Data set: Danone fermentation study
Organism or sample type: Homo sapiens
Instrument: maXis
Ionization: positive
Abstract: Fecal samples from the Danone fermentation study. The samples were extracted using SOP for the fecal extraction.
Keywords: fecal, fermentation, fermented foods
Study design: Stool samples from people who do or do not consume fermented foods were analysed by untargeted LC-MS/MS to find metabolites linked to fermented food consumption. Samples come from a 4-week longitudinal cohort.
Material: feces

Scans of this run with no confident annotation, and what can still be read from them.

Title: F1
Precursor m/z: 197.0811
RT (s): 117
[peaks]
> 197.0809 10000 "C10H13O4+ precursor";
> 151.0387 8877 "C8H7O3+";
> 125.0598 5254 "C7H9O2+";
> 179.0682 3313;
> 152.0417 1973;
> 95.0467 925;
> 181.0886 616;
> 122.9929 539;
> 158.9891 493;
> 153.0441 462
//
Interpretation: C10H13O4+; most likely C10H12O4 as [M+H]+. No structure assigned. This scan alone may not settle the call.
Ranked candidates for C10H12O4 [M+H]+: beta-Hydroxypropiovanillone, COc1cc(C(=O)CCO)ccc1O: 31%; Ethyl vanillate, CCOC(=O)c1ccc(O)c(OC)c1: 7%; 2,4'-dihydroxy-3'-methoxypropiophenone, COc1cc(C(=O)C(C)O)ccc1O: 3%; not listed: 59%

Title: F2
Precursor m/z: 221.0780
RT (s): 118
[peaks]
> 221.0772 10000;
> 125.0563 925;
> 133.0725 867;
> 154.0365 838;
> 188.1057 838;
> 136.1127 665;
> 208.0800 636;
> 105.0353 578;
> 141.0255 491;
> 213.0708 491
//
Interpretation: Tentative composition C10H14NaO4+. This scan alone may not settle the call.

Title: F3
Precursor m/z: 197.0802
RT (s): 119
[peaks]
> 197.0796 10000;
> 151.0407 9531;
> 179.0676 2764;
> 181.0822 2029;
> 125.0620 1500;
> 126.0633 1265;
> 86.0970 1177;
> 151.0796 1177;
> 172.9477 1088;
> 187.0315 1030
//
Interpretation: No confident match or formula.

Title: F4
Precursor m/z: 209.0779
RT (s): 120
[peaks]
> 209.0784 10000 "C9H14NaO4+ precursor";
> 149.0586 1312 "C9H9O2+";
> 105.0327 226 "C7H5O+";
> 83.0879 195;
> 151.0223 195;
> 181.0839 189 "C8H14NaO3+";
> 163.0376 183;
> 197.0145 165;
> 95.0480 159 "C6H7O+";
> 123.0809 153 "C8H11O+"
//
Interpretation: Composition C9H14NaO4+; not identified further. This scan alone may not settle the call.

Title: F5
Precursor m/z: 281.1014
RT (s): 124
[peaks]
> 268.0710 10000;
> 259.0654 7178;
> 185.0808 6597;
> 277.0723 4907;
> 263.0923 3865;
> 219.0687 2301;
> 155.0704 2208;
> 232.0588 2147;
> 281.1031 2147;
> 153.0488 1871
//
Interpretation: Tentative composition C14H17O6+. This scan alone may not settle the call. Much of the strong signal is not assigned to this ion.

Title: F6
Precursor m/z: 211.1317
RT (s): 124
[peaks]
> 149.0591 10000 "C9H9O2+";
> 105.0330 5972 "C7H5O+";
> 211.1314 4270 "C12H19O3+ precursor";
> 99.0451 3682;
> 151.1178 2327;
> 179.0716 1562;
> 105.0115 1320;
> 109.1018 1180 "C8H13+";
> 179.0502 1111;
> 95.0522 1042
//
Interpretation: C12H19O3+; most likely C12H18O3 as [M+H]+. No structure assigned. This scan alone may not settle the call.
Ranked candidates for C12H18O3 [M+H]+: CC(=O)C=CC1C2(C)CC(O)CC1(C)O2: 10%; not listed: 90%

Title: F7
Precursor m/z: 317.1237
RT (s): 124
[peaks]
> 149.0593 10000 "C9H9O2+";
> 150.0635 2229;
> 209.0788 1870;
> 194.0568 1613 "C10H10O4+•";
> 281.1003 1249 "C14H17O6+";
> 197.0811 1010 "C10H13O4+";
> 182.0565 870;
> 105.0344 786;
> 227.0906 756 "C11H15O5+";
> 263.0918 438 "C14H15O5+"
//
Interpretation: Tentative composition C14H21O8+. May be an in-source fragment.

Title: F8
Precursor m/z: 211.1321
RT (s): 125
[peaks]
> 149.0593 10000 "C9H9O2+";
> 105.0349 1844;
> 151.1118 1361 "C10H15O+";
> 193.1272 1054;
> 99.0428 952;
> 106.0379 805;
> 169.1211 790 "C10H17O2+";
> 150.0614 717;
> 84.0800 454;
> 195.1015 454 "C11H15O3+"
//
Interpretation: Tentative composition C12H19O3+.

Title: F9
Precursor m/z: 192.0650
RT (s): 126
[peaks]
> 146.0588 10000 "C9H8NO+";
> 192.0647 6558 "C10H10NO3+ precursor";
> 128.0502 2339;
> 129.0564 847;
> 147.0632 773;
> 150.0590 773;
> 181.0322 552;
> 123.9689 497;
> 157.0190 497;
> 98.1028 424
//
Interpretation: C10H10NO3+; most likely C10H9NO3 as [M+H]+. No structure assigned. This scan alone may not settle the call.
Ranked candidates for C10H9NO3 [M+H]+: 5-hydroxyindole-3-acetic acid, O=C(O)Cc1c[nH]c2ccc(O)cc12: 27%; not listed: 73%

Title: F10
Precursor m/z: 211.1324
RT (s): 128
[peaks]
> 149.0591 10000 "C9H9O2+";
> 211.1349 3354 "C12H19O3+ precursor";
> 169.1238 2751;
> 99.0458 2590;
> 151.1125 2390;
> 153.0955 2229;
> 95.0489 2048 "C6H7O+";
> 105.0347 1547;
> 95.0847 1466 "C7H11+";
> 150.0650 1165
//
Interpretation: C12H19O3+; most likely C12H18O3 as [M+H]+. No structure assigned. This scan alone may not settle the call.

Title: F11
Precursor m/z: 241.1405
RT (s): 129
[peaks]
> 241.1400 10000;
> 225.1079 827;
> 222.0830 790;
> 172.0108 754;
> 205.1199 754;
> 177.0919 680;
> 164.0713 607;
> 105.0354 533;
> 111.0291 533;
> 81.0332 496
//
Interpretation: Tentative composition C11H22NaO4+. This scan alone may not settle the call.

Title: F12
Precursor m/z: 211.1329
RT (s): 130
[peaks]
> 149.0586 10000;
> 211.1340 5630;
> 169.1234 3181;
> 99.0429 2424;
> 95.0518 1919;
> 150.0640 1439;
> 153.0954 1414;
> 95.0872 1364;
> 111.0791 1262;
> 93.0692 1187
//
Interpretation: By mass alone: 93.0692 C7H9+.

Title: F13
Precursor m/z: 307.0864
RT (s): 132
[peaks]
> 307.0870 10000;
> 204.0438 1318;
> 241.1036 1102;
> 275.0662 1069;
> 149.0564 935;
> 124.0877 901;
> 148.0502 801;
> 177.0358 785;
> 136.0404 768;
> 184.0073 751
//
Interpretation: Composition C13H15N4O3S+; not identified further. This scan alone may not settle the call.

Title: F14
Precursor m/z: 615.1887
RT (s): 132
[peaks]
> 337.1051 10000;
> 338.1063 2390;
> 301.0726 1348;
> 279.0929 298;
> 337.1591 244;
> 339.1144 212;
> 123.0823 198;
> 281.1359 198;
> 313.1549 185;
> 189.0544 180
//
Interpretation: Not annotated.

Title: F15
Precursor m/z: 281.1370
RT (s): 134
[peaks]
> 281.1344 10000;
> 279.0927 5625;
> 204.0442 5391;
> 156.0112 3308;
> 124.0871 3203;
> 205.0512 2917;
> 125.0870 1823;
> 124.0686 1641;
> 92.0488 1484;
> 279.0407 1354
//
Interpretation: By mass alone: 92.0488 C6H6N+.
